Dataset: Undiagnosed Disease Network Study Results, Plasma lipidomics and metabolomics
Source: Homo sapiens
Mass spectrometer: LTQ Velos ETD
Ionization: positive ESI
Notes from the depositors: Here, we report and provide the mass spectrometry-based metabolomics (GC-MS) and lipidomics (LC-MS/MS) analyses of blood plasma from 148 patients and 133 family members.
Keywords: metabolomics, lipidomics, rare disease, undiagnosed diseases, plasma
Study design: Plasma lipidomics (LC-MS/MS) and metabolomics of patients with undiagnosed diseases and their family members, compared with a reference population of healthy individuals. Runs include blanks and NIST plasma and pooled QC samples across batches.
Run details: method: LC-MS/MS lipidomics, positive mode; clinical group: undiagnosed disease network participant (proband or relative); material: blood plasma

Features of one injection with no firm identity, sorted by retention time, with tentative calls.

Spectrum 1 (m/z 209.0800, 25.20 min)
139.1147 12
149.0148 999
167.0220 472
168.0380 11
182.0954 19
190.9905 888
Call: Best ion formula, uncertain: C11H13O4+. Some main peaks are unassigned, so the spectrum may be mixed.

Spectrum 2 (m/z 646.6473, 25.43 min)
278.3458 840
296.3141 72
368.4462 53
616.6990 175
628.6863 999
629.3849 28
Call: Ion formula C43H84NO2+; adduct and structure open. A better scan would help confirm this. Some main peaks are unassigned, so the spectrum may be mixed.

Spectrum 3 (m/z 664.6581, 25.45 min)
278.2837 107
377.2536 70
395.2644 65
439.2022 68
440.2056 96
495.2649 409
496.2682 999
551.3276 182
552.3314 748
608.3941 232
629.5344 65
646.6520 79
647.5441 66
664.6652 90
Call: Best ion formula, uncertain: C43H86NO3+. Some main peaks are unassigned, so the spectrum may be mixed.

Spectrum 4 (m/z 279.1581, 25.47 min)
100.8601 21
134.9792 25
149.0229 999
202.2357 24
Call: C16H23O4+; most likely C16H22O4 as [M+H]+. No structure assigned.
Annotated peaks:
m/z 149.0229 C8H5O3+ (C8H18O lost)
Possible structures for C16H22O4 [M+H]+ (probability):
Dibutyl phthalate, CCCCOC(=O)c1ccccc1C(=O)OCCCC (0.27)
Diisobutyl phthalate, CC(C)COC(=O)c1ccccc1C(=O)OCC(C)C (0.08)
Octyl hydrogen phthalate, CCCCCCCCOC(=O)c1ccccc1C(=O)O (0.07)
none of these (0.58)

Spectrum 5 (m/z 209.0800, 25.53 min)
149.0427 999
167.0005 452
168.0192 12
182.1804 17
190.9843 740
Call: Likely siloxane background ion. A better scan would help confirm this.

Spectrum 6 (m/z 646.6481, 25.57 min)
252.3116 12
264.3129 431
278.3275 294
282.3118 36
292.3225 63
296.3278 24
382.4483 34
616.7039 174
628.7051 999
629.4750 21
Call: Ion formula C43H84NO2+; adduct and structure open. A better scan would help confirm this. Some main peaks are unassigned, so the spectrum may be mixed.

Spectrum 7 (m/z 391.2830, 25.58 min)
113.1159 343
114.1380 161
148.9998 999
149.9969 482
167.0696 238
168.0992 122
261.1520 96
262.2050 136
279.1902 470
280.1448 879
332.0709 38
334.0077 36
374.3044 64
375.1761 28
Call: Best ion formula, uncertain: C24H39O4+. A better scan would help confirm this. Some main peaks are unassigned, so the spectrum may be mixed.

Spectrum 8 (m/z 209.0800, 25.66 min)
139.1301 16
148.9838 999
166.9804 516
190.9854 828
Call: Likely inorganic or metal-containing ion.

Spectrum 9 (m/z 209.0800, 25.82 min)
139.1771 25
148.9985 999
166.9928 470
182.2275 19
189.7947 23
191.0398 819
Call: Best ion formula, uncertain: C11H13O4+. A better scan would help confirm this. Some main peaks are unassigned, so the spectrum may be mixed.

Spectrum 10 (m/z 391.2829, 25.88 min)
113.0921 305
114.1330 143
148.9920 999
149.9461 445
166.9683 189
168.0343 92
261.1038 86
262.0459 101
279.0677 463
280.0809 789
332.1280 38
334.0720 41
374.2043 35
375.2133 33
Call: Ion formula C24H39O4+; adduct and structure open. A better scan would help confirm this. Some main peaks are unassigned, so the spectrum may be mixed.

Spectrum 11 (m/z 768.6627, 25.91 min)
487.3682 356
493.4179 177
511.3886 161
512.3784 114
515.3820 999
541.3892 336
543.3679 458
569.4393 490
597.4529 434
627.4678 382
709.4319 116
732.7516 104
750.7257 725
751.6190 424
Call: Best ion formula, uncertain: C53H86NO2+. A better scan would help confirm this.

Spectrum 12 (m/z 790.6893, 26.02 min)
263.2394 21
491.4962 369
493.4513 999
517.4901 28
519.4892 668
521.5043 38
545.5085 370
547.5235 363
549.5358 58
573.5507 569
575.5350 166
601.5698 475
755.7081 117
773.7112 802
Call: Ion formula C49H92NO6+; adduct and structure open. A better scan would help confirm this.

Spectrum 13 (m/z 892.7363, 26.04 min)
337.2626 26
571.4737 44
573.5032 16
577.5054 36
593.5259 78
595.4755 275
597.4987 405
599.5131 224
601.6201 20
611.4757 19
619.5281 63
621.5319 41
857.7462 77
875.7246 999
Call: Best ion formula, uncertain: C57H98NO6+. A better scan would help confirm this.

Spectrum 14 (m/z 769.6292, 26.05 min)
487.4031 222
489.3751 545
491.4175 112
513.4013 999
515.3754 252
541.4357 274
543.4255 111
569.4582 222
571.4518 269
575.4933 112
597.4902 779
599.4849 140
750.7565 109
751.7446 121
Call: Ion formula C47H86NaO6+; adduct and structure open. A better scan would help confirm this.

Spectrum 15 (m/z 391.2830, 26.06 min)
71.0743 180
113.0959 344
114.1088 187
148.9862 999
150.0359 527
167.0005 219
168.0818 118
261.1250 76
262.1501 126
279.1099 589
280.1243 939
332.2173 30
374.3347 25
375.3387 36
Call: Ion formula C24H39O4+; adduct and structure open. A better scan would help confirm this. Some main peaks are unassigned, so the spectrum may be mixed.

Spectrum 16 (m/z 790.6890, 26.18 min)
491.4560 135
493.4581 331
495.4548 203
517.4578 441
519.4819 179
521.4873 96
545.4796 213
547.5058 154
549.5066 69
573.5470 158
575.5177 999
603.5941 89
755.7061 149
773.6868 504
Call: Best ion formula, uncertain: C49H92NO6+.

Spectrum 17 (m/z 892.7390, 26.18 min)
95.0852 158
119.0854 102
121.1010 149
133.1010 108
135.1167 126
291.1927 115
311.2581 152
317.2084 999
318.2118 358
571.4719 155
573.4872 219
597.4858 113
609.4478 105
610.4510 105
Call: Ion formula C57H98NO6+; adduct and structure open.

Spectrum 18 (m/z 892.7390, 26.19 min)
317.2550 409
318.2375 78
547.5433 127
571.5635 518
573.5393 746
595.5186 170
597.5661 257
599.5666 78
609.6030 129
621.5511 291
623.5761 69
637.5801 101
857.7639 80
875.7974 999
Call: Ion formula C57H98NO6+; adduct and structure open. A better scan would help confirm this.
Annotated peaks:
m/z 547.5433 C37H71O2+
m/z 571.5635 C36H75O4+
m/z 573.5393 C42H69+
m/z 623.5761 C43H75O2+
m/z 637.5801 C43H75NO2+•

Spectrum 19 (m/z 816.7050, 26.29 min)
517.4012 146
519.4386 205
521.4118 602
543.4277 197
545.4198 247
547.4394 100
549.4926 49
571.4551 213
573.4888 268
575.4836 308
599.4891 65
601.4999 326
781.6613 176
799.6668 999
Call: Ion formula C51H94NO6+; adduct and structure open.

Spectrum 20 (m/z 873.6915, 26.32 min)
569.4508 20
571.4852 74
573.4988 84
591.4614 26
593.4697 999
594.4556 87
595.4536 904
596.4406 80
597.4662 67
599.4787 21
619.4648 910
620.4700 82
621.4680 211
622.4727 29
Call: Best ion formula, uncertain: C55H94NaO6+. A better scan would help confirm this.

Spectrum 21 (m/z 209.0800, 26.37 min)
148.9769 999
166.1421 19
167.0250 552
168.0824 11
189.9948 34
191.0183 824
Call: Best ion formula, uncertain: C11H13O4+. A better scan would help confirm this. Some main peaks are unassigned, so the spectrum may be mixed.

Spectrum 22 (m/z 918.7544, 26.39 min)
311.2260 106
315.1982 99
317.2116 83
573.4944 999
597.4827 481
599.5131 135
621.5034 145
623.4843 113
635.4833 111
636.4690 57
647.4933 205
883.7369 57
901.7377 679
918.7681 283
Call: Ion formula C59H100NO6+; adduct and structure open.

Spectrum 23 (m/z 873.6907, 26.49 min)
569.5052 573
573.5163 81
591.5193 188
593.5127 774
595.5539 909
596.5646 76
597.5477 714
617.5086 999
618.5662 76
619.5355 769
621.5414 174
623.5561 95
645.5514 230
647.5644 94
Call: Ion formula C55H94NaO6+; adduct and structure open. A better scan would help confirm this.

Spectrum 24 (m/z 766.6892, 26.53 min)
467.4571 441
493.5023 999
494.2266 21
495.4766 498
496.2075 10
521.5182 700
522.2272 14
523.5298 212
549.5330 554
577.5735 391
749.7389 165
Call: Best ion formula, uncertain: C47H92NO6+.

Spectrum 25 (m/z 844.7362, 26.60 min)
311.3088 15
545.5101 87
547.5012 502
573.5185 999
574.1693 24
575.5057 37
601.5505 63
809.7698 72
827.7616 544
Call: Best ion formula, uncertain: C53H98NO6+.

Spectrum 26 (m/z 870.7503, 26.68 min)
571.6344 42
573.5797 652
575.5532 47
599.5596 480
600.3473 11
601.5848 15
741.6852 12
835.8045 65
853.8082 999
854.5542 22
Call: Best ion formula, uncertain: C55H100NO6+. A better scan would help confirm this.

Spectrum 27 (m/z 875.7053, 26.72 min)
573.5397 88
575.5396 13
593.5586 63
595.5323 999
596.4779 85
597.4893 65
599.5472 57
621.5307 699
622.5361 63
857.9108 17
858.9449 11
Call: Ion formula C55H96NaO6+; adduct and structure open. A better scan would help confirm this.

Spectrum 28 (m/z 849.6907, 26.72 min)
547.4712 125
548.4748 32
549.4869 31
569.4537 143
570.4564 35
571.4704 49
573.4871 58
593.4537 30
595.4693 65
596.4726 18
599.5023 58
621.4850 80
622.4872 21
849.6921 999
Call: Best ion formula, uncertain: C53H94NaO6+.
Annotated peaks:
m/z 547.4712 C35H63O4+
m/z 549.4869 C35H65O4+
m/z 573.4871 C37H65O4+
m/z 593.4537 C37H62NaO4+
m/z 599.5023 C39H67O4+
m/z 621.4850 C39H66NaO4+
m/z 849.6921 C53H94NaO6+ precursor

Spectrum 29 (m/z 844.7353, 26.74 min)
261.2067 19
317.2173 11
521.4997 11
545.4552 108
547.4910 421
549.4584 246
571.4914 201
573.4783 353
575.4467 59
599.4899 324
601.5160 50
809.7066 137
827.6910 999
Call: Best ion formula, uncertain: C53H98NO6+.
